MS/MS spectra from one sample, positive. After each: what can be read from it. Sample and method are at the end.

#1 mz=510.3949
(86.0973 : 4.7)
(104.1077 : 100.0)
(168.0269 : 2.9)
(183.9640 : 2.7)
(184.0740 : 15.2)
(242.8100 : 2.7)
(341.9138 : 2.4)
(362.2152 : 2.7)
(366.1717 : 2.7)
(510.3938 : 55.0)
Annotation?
Ion C26H57NO6P+, likely [M+H]+ of C26H56NO6P; structure open. Estimated probability 0.97. Elutes at 3.4 min. Energy setting: 25.
Annotated peaks: 86.0973 C5H12N+; 104.1077 C5H14NO+; 184.0740 C5H15NO4P+; 510.3938 precursor

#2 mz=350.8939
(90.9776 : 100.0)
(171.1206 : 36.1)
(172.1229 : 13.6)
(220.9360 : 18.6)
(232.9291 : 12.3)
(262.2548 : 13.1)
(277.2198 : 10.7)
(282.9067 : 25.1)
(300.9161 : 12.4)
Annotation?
Reads as inorganic or metal-containing ion. Estimated probability 0.80. Elutes at 3.5 min. Energy setting: 25.

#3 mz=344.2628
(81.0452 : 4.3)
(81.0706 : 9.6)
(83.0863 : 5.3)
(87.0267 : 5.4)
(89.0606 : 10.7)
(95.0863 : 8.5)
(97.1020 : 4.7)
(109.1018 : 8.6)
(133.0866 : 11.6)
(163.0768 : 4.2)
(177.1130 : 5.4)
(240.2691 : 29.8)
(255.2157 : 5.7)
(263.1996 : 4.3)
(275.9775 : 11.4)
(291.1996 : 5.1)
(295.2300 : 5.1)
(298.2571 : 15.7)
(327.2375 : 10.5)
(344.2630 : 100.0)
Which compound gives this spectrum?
Neutral losses: NH3 to 327.2375. Fragments with one fitting formula: 109.1018 C8H13+, 97.1020 C7H13+, 95.0863 C7H11+, 89.0606 C4H9O2+, 83.0863 C6H11+, 81.0706 C6H9+, 81.0452 C4H5N2+. Often a marker: 89.0606 (polyethylene glycol unit); isomers are possible. Elutes at 3.4 min. Energy setting: 25.

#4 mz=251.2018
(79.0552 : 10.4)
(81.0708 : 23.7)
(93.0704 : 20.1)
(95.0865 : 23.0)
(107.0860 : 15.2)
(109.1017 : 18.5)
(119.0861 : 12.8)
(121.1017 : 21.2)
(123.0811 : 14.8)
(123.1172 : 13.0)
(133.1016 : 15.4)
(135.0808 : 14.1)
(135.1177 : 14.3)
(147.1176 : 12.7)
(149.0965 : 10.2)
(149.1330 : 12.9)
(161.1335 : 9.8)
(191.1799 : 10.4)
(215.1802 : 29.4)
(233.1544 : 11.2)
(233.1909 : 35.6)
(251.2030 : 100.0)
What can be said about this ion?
Composition C16H27O2+; not identified further. Estimated probability 1.00. Elutes at 3.5 min. Energy setting: 25.
Annotated peaks: 79.0552 C6H7+; 81.0708 C6H9+; 93.0704 C7H9+; 95.0865 C7H11+; 107.0860 C8H11+; 109.1017 C8H13+; 119.0861 C9H11+; 121.1017 C9H13+; 123.0811 C8H11O+; 123.1172 C9H15+; 133.1016 C10H13+; 135.0808 C9H11O+; 135.1177 C10H15+; 147.1176 C11H15+; 149.0965 C10H13O+; 149.1330 C11H17+; 161.1335 C12H17+ (C4H10O2 lost); 251.2030 precursor

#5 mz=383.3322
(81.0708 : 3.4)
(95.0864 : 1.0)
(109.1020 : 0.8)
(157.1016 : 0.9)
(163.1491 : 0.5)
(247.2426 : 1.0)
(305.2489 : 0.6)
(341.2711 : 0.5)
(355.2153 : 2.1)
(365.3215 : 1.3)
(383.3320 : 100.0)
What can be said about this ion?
Tentative composition C27H43O+. This scan alone may not settle the call. Estimated probability 0.89. Elutes at 3.2 min. Energy setting: 25.
Annotated peaks: 81.0708 C6H9+; 95.0864 C7H11+; 109.1020 C8H13+; 157.1016 C12H13+; 163.1491 C12H19+; 383.3320 precursor
Possible structures for C27H42O [M+H]+ (probability): 3,5-cholestadien-7-one, CC(C)CCCC(C)C1CCC2C3C(=O)C=C4C=CCCC4(C)C3CCC12C (0.30); CC(C)CCCC(C)C1CCC2C3=CC=C4CC(=O)CCC4(C)C3CCC21C (0.08); CC(C)CCCC(C)C1CCC2C3C(C=O)=C4C=CCCC4(C)C3CCC12C (0.07); CC1=C(C#CC2=CCCC3(C)C2CCC3C(C)CCCC(C)C)CC(O)CC1 (0.06); not listed (0.49)

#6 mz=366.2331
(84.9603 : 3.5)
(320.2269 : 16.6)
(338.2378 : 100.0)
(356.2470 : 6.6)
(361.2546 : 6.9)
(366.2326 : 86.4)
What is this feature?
Ranked ion formulas (unconfirmed): C19H33N3O2P+ (score 0.35, explains 55%). Elutes at 3.1 min. Energy setting: 25.

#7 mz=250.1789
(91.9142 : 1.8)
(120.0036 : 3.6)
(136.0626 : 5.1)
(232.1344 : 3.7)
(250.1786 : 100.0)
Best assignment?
Composition C13H25NNaO2+; not identified further. This ion alone may not settle the call. Elutes at 3.3 min. Energy setting: 25.

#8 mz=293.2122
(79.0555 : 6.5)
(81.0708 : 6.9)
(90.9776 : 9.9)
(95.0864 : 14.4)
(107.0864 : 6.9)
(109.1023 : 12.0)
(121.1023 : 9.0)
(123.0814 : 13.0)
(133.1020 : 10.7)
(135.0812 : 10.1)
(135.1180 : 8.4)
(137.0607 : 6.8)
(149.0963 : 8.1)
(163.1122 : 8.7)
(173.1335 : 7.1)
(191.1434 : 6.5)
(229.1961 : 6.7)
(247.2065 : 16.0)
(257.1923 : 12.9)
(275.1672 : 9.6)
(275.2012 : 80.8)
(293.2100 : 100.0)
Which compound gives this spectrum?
Neutral losses: 2 H2O to 257.1923, CH2O2 to 247.2065. Fragments with one fitting formula: 173.1335 C13H17+, 135.1180 C10H15+, 135.0812 C9H11O+, 133.1020 C10H13+, 123.0814 C8H11O+, 121.1023 C9H13+, 109.1023 C8H13+, 107.0864 C8H11+, 95.0864 C7H11+, 81.0708 C6H9+. Elutes at 3.3 min. Energy setting: 25.

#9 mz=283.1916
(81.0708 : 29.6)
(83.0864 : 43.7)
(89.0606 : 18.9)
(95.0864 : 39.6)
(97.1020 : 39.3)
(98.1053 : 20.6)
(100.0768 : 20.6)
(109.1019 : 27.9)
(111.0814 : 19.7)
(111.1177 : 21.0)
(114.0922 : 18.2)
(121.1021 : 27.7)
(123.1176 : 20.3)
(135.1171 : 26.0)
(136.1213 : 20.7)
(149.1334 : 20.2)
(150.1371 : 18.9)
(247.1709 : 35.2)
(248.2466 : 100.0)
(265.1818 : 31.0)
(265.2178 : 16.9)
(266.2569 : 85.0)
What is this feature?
Tentative composition C16H27O4+. Estimated probability 0.69. The spectrum may be mixed. Elutes at 3.5 min. Energy setting: 25.
Annotated peaks: 81.0708 C6H9+; 83.0864 C6H11+; 95.0864 C7H11+; 97.1020 C7H13+; 109.1019 C8H13+; 111.0814 C7H11O+; 111.1177 C8H15+; 121.1021 C9H13+; 123.1176 C9H15+; 135.1171 C10H15+; 149.1334 C11H17+; 247.1709 C16H23O2+ (2 H2O lost); 265.1818 C16H25O3+ (H2O lost)

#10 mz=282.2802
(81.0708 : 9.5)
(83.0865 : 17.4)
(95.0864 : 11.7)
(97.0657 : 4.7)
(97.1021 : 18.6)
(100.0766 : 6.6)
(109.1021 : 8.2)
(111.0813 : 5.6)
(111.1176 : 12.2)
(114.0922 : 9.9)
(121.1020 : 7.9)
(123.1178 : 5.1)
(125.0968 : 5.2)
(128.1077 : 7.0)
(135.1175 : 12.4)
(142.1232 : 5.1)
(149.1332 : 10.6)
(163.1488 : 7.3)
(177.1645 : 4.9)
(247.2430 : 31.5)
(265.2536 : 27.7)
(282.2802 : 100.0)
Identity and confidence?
Composition C18H36NO+; not identified further. Likely class: Fatty Acyls. Estimated probability 0.99. Elutes at 3.1 min. Energy setting: 25.
Annotated peaks: 81.0708 C6H9+; 83.0865 C6H11+; 95.0864 C7H11+; 97.0657 C6H9O+; 97.1021 C7H13+; 100.0766 C5H10NO+; 109.1021 C8H13+; 111.0813 C7H11O+; 111.1176 C8H15+; 114.0922 C6H12NO+; 121.1020 C9H13+; 123.1178 C9H15+; 125.0968 C8H13O+; 128.1077 C7H14NO+; 135.1175 C10H15+; 142.1232 C8H16NO+; 149.1332 C11H17+; 282.2802 precursor

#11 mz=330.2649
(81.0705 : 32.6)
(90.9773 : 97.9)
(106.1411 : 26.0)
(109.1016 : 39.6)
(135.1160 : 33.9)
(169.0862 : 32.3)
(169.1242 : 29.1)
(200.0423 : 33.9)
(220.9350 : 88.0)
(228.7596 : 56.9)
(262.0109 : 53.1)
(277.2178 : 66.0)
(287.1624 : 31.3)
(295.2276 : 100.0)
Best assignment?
Tentative composition C18H36NO4+. Elutes at 3.5 min. Energy setting: 25.

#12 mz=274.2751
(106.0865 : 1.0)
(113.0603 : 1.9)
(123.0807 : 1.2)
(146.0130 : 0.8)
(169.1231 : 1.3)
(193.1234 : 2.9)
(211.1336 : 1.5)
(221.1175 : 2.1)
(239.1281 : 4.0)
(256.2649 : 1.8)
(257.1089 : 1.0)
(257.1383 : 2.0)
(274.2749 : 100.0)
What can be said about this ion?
Tentative composition C16H36NO2+. Elutes at 3.2 min. Energy setting: 25.

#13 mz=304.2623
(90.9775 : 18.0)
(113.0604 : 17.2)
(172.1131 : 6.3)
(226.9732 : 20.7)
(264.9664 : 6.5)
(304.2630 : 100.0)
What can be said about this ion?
Composition C18H35NNaO+; not identified further. This ion alone may not settle the call. Elutes at 3.1 min. Energy setting: 25.

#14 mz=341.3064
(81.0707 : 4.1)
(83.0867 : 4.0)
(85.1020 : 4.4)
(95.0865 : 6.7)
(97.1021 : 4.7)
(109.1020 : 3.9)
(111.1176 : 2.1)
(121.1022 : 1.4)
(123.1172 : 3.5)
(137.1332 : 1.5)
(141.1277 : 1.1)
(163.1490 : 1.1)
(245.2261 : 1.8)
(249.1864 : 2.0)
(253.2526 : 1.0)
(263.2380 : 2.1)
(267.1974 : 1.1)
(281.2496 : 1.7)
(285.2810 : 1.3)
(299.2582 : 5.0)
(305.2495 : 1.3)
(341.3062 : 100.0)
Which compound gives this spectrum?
Ion C21H41O3+, likely [M+H]+ of C21H40O3; structure open. Estimated probability 0.82. Elutes at 3.1 min. Energy setting: 25.
Annotated peaks: 81.0707 C6H9+; 83.0867 C6H11+; 85.1020 C6H13+; 95.0865 C7H11+; 97.1021 C7H13+; 109.1020 C8H13+; 111.1176 C8H15+; 121.1022 C9H13+; 123.1172 C9H15+; 137.1332 C10H17+; 141.1277 C9H17O+; 163.1490 C12H19+; 281.2496 C18H33O2+ (C3H8O lost); 285.2810 C18H37O2+ (C3H4O lost); 341.3062 precursor

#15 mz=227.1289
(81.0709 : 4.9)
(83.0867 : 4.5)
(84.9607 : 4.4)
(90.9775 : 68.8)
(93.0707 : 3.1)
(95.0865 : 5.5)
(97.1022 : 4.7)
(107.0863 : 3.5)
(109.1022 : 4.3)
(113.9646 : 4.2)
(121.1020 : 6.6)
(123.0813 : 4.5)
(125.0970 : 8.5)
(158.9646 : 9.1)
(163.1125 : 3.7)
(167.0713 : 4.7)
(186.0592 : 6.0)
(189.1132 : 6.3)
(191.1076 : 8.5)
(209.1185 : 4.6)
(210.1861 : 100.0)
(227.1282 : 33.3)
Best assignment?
Tentative composition C12H19O4+. May be an in-source fragment. Much of the strong signal is not assigned to this ion. The spectrum may be mixed. Elutes at 3.4 min. Energy setting: 25.

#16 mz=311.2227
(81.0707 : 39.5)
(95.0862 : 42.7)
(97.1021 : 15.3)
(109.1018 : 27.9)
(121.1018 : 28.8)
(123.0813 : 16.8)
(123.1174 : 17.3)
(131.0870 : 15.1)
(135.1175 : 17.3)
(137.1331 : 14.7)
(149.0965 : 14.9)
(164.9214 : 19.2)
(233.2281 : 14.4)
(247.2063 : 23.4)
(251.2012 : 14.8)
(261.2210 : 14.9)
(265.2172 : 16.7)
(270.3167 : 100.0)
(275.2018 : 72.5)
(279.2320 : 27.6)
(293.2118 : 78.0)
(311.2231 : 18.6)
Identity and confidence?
Composition C18H31O4+; not identified further. Estimated probability 1.00. Elutes at 3.2 min. Energy setting: 25.
Annotated peaks: 81.0707 C6H9+; 95.0862 C7H11+; 97.1021 C7H13+; 109.1018 C8H13+; 121.1018 C9H13+; 123.0813 C8H11O+; 123.1174 C9H15+; 131.0870 C10H11+; 135.1175 C10H15+; 137.1331 C10H17+; 149.0965 C10H13O+; 233.2281 C17H29+ (CH2O4 lost); 311.2231 precursor

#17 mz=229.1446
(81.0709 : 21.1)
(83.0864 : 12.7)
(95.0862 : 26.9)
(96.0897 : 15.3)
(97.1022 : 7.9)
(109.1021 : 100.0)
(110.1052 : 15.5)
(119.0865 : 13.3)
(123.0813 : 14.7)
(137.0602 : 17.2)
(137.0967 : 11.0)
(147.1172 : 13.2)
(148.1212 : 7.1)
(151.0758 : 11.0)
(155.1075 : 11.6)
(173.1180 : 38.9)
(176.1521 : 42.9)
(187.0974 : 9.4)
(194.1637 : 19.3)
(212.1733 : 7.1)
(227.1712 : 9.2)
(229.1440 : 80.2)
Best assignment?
Ion C12H21O4+, likely [M+H]+ of C12H20O4; structure open. Estimated probability 0.73. The spectrum may be mixed. Elutes at 3.4 min. Energy setting: 25.
Annotated peaks: 81.0709 C6H9+; 83.0864 C6H11+; 95.0862 C7H11+; 97.1022 C7H13+; 109.1021 C8H13+; 119.0865 C9H11+; 123.0813 C8H11O+; 137.0967 C9H13O+ (C3H8O3 lost); 147.1172 C11H15+ (CH6O4 lost); 151.0758 C9H11O2+ (C3H10O2 lost); 155.1075 C9H15O2+ (C3H6O2 lost); 173.1180 C9H17O3+ (C3H4O lost); 187.0974 C9H15O4+ (C3H6 lost); 229.1440 precursor

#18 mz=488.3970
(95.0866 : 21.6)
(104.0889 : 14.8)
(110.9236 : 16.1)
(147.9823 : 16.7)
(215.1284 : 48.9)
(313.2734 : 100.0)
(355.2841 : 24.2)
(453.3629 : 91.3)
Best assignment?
Composition C27H54NO6+; not identified further. This scan alone may not settle the call. Elutes at 3.5 min. Energy setting: 25.

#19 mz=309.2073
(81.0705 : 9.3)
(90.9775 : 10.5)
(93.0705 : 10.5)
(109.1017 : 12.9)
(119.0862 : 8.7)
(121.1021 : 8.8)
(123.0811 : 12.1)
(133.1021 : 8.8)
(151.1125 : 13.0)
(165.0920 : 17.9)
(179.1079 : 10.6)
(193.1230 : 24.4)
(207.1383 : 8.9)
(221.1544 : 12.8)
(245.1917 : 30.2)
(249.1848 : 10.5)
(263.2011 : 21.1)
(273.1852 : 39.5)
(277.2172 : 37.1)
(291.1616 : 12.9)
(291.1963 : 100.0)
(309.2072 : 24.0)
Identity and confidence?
Composition C18H29O4+; not identified further. Elutes at 3.3 min. Energy setting: 25.

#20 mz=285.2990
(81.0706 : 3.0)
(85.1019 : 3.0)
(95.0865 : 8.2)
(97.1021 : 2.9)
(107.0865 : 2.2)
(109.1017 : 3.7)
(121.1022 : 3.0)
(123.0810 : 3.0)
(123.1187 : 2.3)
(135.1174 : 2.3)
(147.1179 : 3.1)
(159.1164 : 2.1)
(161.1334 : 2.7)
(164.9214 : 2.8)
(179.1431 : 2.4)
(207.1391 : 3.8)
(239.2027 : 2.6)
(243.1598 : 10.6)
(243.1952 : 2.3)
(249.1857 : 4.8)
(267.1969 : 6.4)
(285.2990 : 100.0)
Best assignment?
Fragments with one fitting formula: 85.1019 C6H13+, 81.0706 C6H9+. The spectrum may be mixed. Elutes at 3.3 min. Energy setting: 25.

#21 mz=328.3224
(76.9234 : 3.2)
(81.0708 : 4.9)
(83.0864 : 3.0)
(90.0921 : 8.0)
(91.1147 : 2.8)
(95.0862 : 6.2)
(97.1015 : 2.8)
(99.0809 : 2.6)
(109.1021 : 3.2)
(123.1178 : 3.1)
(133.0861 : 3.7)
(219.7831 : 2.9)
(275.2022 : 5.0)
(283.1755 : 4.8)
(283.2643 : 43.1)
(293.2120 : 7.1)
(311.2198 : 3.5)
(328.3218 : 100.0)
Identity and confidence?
Fragments with one fitting formula: 123.1178 C9H15+, 109.1021 C8H13+, 99.0809 C6H11O+, 97.1015 C7H13+, 95.0862 C7H11+, 90.0921 C4H12NO+, 83.0864 C6H11+, 81.0708 C6H9+. The spectrum may be mixed. Elutes at 3.6 min. Energy setting: 25.

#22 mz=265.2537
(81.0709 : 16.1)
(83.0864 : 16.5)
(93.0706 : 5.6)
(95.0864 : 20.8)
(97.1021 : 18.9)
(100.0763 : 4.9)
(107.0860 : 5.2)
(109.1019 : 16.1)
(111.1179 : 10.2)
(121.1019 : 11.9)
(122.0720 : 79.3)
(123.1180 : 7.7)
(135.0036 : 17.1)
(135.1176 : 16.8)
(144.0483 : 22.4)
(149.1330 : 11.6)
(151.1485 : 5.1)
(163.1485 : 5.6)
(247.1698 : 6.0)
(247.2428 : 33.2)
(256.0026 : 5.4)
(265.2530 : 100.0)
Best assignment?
Fragments with one fitting formula: 135.1176 C10H15+, 123.1180 C9H15+, 121.1019 C9H13+, 111.1179 C8H15+, 109.1019 C8H13+, 107.0860 C8H11+, 97.1021 C7H13+, 95.0864 C7H11+, 93.0706 C7H9+, 83.0864 C6H11+, 81.0709 C6H9+. The spectrum may be mixed. Elutes at 3.1 min. Energy setting: 25.

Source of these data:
Organism: Mus musculus
Instrument: Thermo Q Exactive Plus Orbitrap
Method: positive mode, reversed phase C18
Genotype: wild type
Time: 16 weeks
Material: liver
Treatment: normal diet
This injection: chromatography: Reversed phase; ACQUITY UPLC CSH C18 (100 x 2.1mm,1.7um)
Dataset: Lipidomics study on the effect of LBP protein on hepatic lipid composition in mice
